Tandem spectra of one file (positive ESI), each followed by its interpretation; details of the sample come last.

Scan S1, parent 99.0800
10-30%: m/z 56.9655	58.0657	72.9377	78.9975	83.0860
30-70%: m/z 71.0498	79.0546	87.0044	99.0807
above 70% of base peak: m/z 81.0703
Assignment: Composition C6H11O+; not identified further. Retention time: 0.3 min.

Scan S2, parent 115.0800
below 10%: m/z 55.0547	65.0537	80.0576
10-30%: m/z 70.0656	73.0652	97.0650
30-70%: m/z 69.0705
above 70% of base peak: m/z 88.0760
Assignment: No formula scored well. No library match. Retention time: 0.9 min.

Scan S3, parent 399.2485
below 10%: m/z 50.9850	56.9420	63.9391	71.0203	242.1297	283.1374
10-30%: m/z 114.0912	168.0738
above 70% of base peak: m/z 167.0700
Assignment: No formula scored well. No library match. Retention time: 6.7 min.

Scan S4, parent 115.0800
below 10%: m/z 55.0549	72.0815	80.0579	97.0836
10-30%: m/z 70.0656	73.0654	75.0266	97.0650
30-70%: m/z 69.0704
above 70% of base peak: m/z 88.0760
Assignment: No formula scored well. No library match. Retention time: 6.9 min.

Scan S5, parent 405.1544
below 10%: m/z 99.0444 [C5H7O2+]
10-30%: m/z 97.0287 [C5H5O2+]	177.0542 [C10H9O3+]	181.0492 [C9H9O4+]	203.0698 [C12H11O3+]
30-70%: m/z 147.0439 [C9H7O2+]	161.0597 [C10H9O2+]	167.0703 [C9H11O3+]
above 70% of base peak: m/z 151.0387 [C8H7O3+]	179.0702 [C10H11O3+]
Assignment: Likely formula C21H24O8 ([M+H]+, ion C21H25O8+). Retention time: 7.9 min.
Chance of each structure for C21H24O8 [M+H]+: COc1cc(C=CC=O)ccc1OC(CO)C(O)c1cc(OC)c(O)c(OC)c1: 0.30; Nitidanin, COc1cc(C2Oc3cc(C=CCO)cc(OC)c3OC2CO)cc(OC)c1O: 0.24; C=CC(O)c1cc(OC)c2c(c1)OC(c1cc(OC)c(O)c(OC)c1)C(CO)O2: 0.03; none of these: 0.43

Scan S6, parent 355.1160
10-30%: m/z 121.0283 [C7H5O2+]	161.0959 [C11H13O+]	277.0853 [C18H13O3+ (loss of C2H6O3)]	280.0718	355.1144 [C20H19O6+ precursor]
30-70%: m/z 249.1850	267.1021 [C17H15O3+ (loss of C3H4O3)]	295.0967 [C18H15O4+ (loss of C2H4O2)]	324.0952
above 70% of base peak: m/z 323.0903 [C19H15O5+ (loss of CH4O)]
Assignment: Likely formula C20H18O6 ([M+H]+, ion C20H19O6+). Retention time: 8.2 min.

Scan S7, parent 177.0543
below 10%: m/z 59.0497	73.0652	114.0915	117.0912	150.0266	157.0835	163.1323
10-30%: m/z 89.0600	135.1014
above 70% of base peak: m/z 149.0231 [C8H5O3+ (loss of C2H4)]
Assignment: Likely formula C10H8O3 ([M+H]+, ion C10H9O3+). Retention time: 12.8 min.
Chance of each structure: Monoethyl phthalate, CCOC(=O)c1ccccc1C(=O)O as [M+H-H2O]+: 0.06; 4-(1,3-dioxol-2-yl)benzaldehyde, O=Cc1ccc(C2OC=CO2)cc1 as [M+H]+: 0.04; none of these: 0.90

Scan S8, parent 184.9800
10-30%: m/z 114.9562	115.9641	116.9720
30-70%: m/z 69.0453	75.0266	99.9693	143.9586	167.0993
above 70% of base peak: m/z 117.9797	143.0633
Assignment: Likely inorganic or metal-containing ion. This scan alone may not settle the call. Retention time: 14.1 min.

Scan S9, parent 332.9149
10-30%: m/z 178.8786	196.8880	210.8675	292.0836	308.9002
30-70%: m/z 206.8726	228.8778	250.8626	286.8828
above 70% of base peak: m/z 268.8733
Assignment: Likely inorganic or metal-containing ion. Retention time: 14.2 min.

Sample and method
The study covers: Bacteria, Fungi
MS platform: Q Exactive Plus
Study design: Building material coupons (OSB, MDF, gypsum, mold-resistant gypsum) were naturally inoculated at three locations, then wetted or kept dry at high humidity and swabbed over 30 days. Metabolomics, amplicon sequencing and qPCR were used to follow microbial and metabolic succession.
Material: building material coupon swab
Setting: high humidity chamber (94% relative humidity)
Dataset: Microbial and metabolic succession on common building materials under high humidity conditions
Keywords: metabolomics, built environment
Accession: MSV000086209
